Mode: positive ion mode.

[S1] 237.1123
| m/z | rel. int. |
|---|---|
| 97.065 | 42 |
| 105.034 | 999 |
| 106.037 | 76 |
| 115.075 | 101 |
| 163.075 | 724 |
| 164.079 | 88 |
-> Ion C13H17O4+, likely [M+H]+ of C13H16O4; structure open. Likely class: Benzene and substituted derivatives. A better scan would help confirm this. (p = 0.87). Retention 185 s.

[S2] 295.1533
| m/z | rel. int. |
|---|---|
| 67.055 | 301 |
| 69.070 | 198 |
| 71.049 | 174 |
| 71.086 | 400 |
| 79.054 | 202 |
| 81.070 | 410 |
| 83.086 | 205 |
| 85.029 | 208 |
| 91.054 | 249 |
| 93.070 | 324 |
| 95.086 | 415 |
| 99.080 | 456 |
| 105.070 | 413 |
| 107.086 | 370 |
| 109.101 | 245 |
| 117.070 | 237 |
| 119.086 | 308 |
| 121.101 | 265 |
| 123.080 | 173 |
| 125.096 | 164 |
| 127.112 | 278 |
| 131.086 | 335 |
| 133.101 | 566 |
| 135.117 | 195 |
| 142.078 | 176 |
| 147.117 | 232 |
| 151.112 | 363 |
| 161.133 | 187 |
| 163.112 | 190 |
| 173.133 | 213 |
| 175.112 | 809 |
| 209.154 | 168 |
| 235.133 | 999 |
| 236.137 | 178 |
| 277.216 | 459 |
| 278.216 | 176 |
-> Peaks explained: 235.133 C14H19O3+, 175.112 C12H15O+. Ion C16H23O5+, likely [M+H]+ of C16H22O5; structure open. (p = 0.85). Retention 186 s.

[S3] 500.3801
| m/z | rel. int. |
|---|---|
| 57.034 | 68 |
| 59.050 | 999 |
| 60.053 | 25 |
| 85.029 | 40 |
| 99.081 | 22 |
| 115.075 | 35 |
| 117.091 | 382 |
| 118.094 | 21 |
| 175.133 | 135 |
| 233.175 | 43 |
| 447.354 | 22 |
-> Fragment formulas: 117.091 C6H13O2+, 59.050 C3H7O+. Likely PPG (8), CC(O)COC(C)COC(C)COC(C)COC(C)COC(C)COC(C)COC(C)CO (C24H50O9, [M+NH4]+). Likely class: Organooxygen compounds. (p = 0.72). Retention 187 s.
Ranked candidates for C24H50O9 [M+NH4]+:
  PPG (8), CC(O)COC(C)COC(C)COC(C)COC(C)COC(C)COC(C)COC(C)CO: 72%
  CC(O)COC(C)COC(C)COC(C)COCC(C)OCC(C)OCC(C)OCC(C)O: 6%
  something else: 22%

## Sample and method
Source: Homo sapiens
Mass spectrometer: Q Exactive
Study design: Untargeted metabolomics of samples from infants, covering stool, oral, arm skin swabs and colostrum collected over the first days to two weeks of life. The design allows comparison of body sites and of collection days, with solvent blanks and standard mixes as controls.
Run details: material: feces; method: C18 reverse phase, positive ESI, Q Exactive; time: day 5; extract: ethanol-water (9:1)
